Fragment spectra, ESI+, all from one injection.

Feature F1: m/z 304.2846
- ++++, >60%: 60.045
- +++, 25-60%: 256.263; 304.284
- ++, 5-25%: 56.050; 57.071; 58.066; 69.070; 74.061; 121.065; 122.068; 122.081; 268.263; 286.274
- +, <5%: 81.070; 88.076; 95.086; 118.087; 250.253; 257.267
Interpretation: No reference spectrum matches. No confident formula. Low-mass fragments fit 122.081 C4H12NO3+, 74.061 C3H8NO+, 69.070 C5H9+, 60.045 C2H6NO+. Retention time: 4.8 min.

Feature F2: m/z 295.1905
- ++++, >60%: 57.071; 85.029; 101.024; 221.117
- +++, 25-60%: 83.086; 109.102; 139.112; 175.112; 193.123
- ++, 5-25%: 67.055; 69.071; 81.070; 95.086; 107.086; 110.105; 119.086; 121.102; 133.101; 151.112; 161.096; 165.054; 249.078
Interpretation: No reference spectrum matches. No confident formula. Low-mass fragments fit 161.096 C11H13O+, 151.112 C10H15O+, 139.112 C9H15O+, 133.101 C10H13+, 121.102 C9H13+, 119.086 C9H11+, 109.102 C8H13+, 107.086 C8H11+, 101.024 C4H5O3+, 95.086 C7H11+, 85.029 C4H5O2+, 83.086 C6H11+, 81.070 C6H9+, 69.071 C5H9+, 67.055 C5H7+. Retention time: 4.8 min.

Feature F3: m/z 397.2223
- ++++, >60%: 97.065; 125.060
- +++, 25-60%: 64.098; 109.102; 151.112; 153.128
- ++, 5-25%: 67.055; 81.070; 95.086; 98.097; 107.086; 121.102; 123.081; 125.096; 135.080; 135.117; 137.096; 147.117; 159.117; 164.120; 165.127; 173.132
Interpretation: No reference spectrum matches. No confident formula. Low-mass fragments fit 173.132 C13H17+, 165.127 C11H17O+, 159.117 C12H15+, 153.128 C10H17O+, 151.112 C10H15O+, 147.117 C11H15+, 137.096 C9H13O+, 135.117 C10H15+, 135.080 C9H11O+, 125.096 C8H13O+, 125.060 C7H9O2+, 123.081 C8H11O+, 121.102 C9H13+, 109.102 C8H13+, 107.086 C8H11+, 98.097 C6H12N+, 97.065 C6H9O+, 95.086 C7H11+, 81.070 C6H9+, 67.055 C5H7+. Retention time: 4.8 min.

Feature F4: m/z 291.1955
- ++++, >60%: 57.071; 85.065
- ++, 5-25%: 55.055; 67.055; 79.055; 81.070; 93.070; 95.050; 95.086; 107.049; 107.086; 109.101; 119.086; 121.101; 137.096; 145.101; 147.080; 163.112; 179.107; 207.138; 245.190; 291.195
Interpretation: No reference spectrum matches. No confident formula. Low-mass fragments fit 145.101 C11H13+, 137.096 C9H13O+, 121.101 C9H13+, 119.086 C9H11+, 109.101 C8H13+, 107.086 C8H11+, 107.049 C7H7O+, 95.086 C7H11+, 95.050 C6H7O+, 93.070 C7H9+, 85.065 C5H9O+, 81.070 C6H9+, 79.055 C6H7+, 67.055 C5H7+, 55.055 C4H7+. Retention time: 4.8 min.

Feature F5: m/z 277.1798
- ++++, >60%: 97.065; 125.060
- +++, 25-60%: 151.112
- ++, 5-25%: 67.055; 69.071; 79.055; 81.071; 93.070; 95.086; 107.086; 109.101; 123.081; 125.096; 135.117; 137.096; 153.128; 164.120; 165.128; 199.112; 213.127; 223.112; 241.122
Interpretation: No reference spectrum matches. No confident formula. Low-mass fragments fit 165.128 C11H17O+, 153.128 C10H17O+, 151.112 C10H15O+, 137.096 C9H13O+, 135.117 C10H15+, 125.096 C8H13O+, 125.060 C7H9O2+, 123.081 C8H11O+, 109.101 C8H13+, 107.086 C8H11+, 97.065 C6H9O+, 95.086 C7H11+, 93.070 C7H9+, 81.071 C6H9+, 79.055 C6H7+, 69.071 C5H9+, 67.055 C5H7+. Retention time: 4.8 min.

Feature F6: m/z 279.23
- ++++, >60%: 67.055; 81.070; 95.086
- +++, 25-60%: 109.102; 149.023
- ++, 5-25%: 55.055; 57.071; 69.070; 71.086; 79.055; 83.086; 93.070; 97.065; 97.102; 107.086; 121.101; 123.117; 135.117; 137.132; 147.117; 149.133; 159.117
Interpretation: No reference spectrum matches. No confident formula. Low-mass fragments fit 147.117 C11H15+, 137.132 C10H17+, 135.117 C10H15+, 123.117 C9H15+, 97.102 C7H13+, 83.086 C6H11+, 79.055 C6H7+, 71.086 C5H11+, 69.070 C5H9+, 67.055 C5H7+, 57.071 C4H9+. Retention time: 4.8 min.

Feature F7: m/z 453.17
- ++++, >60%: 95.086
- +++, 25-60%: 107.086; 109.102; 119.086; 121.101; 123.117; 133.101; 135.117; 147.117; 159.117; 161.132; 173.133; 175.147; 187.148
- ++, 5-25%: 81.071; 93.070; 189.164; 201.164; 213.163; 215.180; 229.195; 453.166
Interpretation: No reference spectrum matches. No confident formula. Low-mass fragments fit 173.133 C13H17+, 161.132 C12H17+, 159.117 C12H15+, 147.117 C11H15+, 135.117 C10H15+, 133.101 C10H13+, 123.117 C9H15+, 121.101 C9H13+, 119.086 C9H11+, 109.102 C8H13+, 107.086 C8H11+, 95.086 C7H11+, 93.070 C7H9+, 81.071 C6H9+. Retention time: 4.8 min.

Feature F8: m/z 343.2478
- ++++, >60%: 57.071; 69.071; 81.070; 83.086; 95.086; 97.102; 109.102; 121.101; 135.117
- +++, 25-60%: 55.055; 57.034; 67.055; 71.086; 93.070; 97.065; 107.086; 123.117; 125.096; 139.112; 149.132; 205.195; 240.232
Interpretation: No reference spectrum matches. No confident formula. Low-mass fragments fit 149.132 C11H17+, 139.112 C9H15O+, 135.117 C10H15+, 125.096 C8H13O+, 123.117 C9H15+, 121.101 C9H13+, 109.102 C8H13+, 107.086 C8H11+, 97.102 C7H13+, 97.065 C6H9O+, 95.086 C7H11+, 93.070 C7H9+, 83.086 C6H11+, 81.070 C6H9+, 71.086 C5H11+, 69.071 C5H9+, 67.055 C5H7+. Retention time: 4.8 min.

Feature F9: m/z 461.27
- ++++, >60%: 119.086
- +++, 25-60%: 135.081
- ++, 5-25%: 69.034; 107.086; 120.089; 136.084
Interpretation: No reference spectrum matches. No confident formula. Low-mass fragments fit 135.081 C9H11O+, 119.086 C9H11+, 107.086 C8H11+, 69.034 C4H5O+. Retention time: 4.8 min.

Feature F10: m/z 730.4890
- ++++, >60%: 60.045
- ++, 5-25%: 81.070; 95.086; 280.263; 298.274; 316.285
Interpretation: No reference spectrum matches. No confident formula. Low-mass fragments fit 95.086 C7H11+, 81.070 C6H9+. Retention time: 4.8 min.

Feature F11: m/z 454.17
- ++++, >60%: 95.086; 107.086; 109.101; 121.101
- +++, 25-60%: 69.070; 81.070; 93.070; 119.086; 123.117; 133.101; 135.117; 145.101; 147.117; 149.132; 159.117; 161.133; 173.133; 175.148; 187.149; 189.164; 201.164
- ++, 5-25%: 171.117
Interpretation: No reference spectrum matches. No confident formula. Low-mass fragments fit 173.133 C13H17+, 171.117 C13H15+, 161.133 C12H17+, 159.117 C12H15+, 149.132 C11H17+, 147.117 C11H15+, 145.101 C11H13+, 135.117 C10H15+, 133.101 C10H13+, 123.117 C9H15+, 121.101 C9H13+, 119.086 C9H11+, 109.101 C8H13+, 107.086 C8H11+, 95.086 C7H11+, 93.070 C7H9+, 81.070 C6H9+, 69.070 C5H9+. Retention time: 4.9 min.

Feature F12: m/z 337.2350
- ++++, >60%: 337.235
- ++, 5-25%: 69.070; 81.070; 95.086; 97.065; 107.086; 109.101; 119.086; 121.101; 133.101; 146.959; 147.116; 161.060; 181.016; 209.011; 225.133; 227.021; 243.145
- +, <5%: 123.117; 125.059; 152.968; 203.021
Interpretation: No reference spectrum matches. No confident formula. Low-mass fragments fit 123.117 C9H15+, 121.101 C9H13+, 119.086 C9H11+, 109.101 C8H13+, 107.086 C8H11+, 97.065 C6H9O+, 95.086 C7H11+, 81.070 C6H9+, 69.070 C5H9+. Retention time: 4.9 min.

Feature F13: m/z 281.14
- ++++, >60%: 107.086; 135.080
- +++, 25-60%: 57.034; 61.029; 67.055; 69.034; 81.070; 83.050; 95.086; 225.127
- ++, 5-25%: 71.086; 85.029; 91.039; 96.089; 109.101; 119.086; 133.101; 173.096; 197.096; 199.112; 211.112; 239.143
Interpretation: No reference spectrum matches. No confident formula. Low-mass fragments fit 173.096 C12H13O+, 135.080 C9H11O+, 119.086 C9H11+, 109.101 C8H13+, 107.086 C8H11+, 95.086 C7H11+, 91.039 C3H7O3+, 85.029 C4H5O2+, 83.050 C5H7O+, 81.070 C6H9+, 71.086 C5H11+, 69.034 C4H5O+, 67.055 C5H7+, 61.029 C2H5O2+. Retention time: 4.9 min.

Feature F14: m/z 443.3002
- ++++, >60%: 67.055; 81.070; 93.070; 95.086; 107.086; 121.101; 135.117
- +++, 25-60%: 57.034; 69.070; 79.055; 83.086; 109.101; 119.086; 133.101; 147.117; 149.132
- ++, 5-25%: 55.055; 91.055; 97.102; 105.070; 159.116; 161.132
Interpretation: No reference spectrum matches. No confident formula. Low-mass fragments fit 149.132 C11H17+, 147.117 C11H15+, 135.117 C10H15+, 133.101 C10H13+, 121.101 C9H13+, 119.086 C9H11+, 109.101 C8H13+, 107.086 C8H11+, 105.070 C8H9+, 97.102 C7H13+, 95.086 C7H11+, 93.070 C7H9+, 91.055 C7H7+, 83.086 C6H11+, 81.070 C6H9+, 79.055 C6H7+, 69.070 C5H9+, 67.055 C5H7+. Retention time: 4.9 min.

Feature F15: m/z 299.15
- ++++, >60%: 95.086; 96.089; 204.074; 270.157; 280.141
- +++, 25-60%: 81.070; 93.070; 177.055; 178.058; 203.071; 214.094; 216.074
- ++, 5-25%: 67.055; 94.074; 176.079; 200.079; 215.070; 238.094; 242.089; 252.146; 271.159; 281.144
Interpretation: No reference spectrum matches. No confident formula. Low-mass fragments fit 95.086 C7H11+, 93.070 C7H9+, 81.070 C6H9+, 67.055 C5H7+. Retention time: 4.9 min.

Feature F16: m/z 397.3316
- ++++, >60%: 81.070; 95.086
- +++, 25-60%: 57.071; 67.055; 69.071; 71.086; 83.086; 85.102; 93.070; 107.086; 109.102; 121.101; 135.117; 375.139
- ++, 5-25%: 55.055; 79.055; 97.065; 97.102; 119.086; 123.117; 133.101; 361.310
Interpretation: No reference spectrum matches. No confident formula. Low-mass fragments fit 135.117 C10H15+, 133.101 C10H13+, 123.117 C9H15+, 121.101 C9H13+, 119.086 C9H11+, 109.102 C8H13+, 107.086 C8H11+, 97.102 C7H13+, 97.065 C6H9O+, 95.086 C7H11+, 93.070 C7H9+, 85.102 C6H13+, 83.086 C6H11+, 81.070 C6H9+, 79.055 C6H7+, 71.086 C5H11+, 69.071 C5H9+, 67.055 C5H7+. Retention time: 4.9 min.

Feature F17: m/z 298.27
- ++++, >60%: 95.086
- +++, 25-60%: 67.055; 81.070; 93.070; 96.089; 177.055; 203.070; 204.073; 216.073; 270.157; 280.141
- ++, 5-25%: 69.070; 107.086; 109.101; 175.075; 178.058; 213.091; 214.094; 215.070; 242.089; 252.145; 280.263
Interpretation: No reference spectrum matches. No confident formula. Low-mass fragments fit 95.086 C7H11+, 93.070 C7H9+, 81.070 C6H9+, 69.070 C5H9+, 67.055 C5H7+. Retention time: 4.9 min.

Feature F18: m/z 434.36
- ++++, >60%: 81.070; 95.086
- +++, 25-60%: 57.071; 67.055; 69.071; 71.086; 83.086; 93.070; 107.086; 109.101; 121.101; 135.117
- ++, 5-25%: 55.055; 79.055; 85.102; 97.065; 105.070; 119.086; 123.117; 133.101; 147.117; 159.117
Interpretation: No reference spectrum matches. No confident formula. Low-mass fragments fit 159.117 C12H15+, 147.117 C11H15+, 135.117 C10H15+, 133.101 C10H13+, 123.117 C9H15+, 121.101 C9H13+, 119.086 C9H11+, 109.101 C8H13+, 107.086 C8H11+, 105.070 C8H9+, 97.065 C6H9O+, 95.086 C7H11+, 93.070 C7H9+, 85.102 C6H13+, 83.086 C6H11+, 81.070 C6H9+, 79.055 C6H7+, 71.086 C5H11+, 67.055 C5H7+, 57.071 C4H9+, 55.055 C4H7+. Retention time: 4.9 min.

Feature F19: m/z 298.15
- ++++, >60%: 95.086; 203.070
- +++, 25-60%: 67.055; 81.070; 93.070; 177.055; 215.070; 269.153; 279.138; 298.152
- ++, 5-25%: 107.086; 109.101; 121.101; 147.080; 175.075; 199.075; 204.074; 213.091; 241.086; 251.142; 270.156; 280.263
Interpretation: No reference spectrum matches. No confident formula. Low-mass fragments fit 95.086 C7H11+, 93.070 C7H9+, 81.070 C6H9+, 67.055 C5H7+. Retention time: 4.9 min.

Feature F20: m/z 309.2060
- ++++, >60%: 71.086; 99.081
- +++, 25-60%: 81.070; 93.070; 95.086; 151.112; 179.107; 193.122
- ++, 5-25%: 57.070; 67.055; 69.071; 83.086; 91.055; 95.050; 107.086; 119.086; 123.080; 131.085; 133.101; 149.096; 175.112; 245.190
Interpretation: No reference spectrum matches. No confident formula. Low-mass fragments fit 149.096 C10H13O+, 133.101 C10H13+, 123.080 C8H11O+, 119.086 C9H11+, 107.086 C8H11+, 99.081 C6H11O+, 95.086 C7H11+, 95.050 C6H7O+, 93.070 C7H9+, 91.055 C7H7+, 83.086 C6H11+, 81.070 C6H9+, 71.086 C5H11+, 67.055 C5H7+, 57.070 C4H9+. Retention time: 4.9 min.

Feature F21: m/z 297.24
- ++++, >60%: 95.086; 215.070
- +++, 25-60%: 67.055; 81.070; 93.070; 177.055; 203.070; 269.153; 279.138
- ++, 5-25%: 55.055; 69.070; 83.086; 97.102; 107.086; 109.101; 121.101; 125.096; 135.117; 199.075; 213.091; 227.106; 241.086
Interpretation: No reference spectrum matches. No confident formula. Low-mass fragments fit 97.102 C7H13+, 95.086 C7H11+, 93.070 C7H9+, 83.086 C6H11+, 81.070 C6H9+, 69.070 C5H9+, 67.055 C5H7+. Retention time: 4.9 min.

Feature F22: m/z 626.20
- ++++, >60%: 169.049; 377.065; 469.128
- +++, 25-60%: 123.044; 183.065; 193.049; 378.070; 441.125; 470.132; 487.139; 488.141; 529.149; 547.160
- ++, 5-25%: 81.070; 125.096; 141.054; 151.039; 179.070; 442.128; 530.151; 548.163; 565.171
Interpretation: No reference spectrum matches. No confident formula. Low-mass fragments fit 151.039 C8H7O3+, 125.096 C8H13O+, 123.044 C7H7O2+, 81.070 C6H9+. Retention time: 4.9 min.

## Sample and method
Organism or sample type: Euphorbiaceae
Acquired on: Q-Exactive Plus
Preparation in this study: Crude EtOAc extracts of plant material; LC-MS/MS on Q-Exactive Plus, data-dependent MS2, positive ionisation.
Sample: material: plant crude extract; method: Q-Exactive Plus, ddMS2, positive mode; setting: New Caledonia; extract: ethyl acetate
Data set: New Caledonian Euphorbiaceae part2
MassIVE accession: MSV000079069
